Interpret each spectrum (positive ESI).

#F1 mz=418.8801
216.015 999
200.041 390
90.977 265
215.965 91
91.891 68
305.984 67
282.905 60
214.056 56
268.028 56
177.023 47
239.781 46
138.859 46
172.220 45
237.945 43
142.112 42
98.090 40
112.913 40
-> Reads as inorganic or metal-containing ion. Retention time: 0.6 min.

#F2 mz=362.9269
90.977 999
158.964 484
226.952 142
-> Reads as salt cluster ion (C5H5O10Na6+). Retention time: 0.6 min.

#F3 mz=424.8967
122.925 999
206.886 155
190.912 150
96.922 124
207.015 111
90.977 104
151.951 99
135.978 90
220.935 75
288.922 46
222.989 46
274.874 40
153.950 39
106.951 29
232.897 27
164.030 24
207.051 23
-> Reads as inorganic or metal-containing ion. Retention time: 0.6 min.

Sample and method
Species: Rattus norvegicus
Instrument: Q Exactive
Run details: sex: female
Dataset: Nicotine Feeding Response Metabolomics
MassIVE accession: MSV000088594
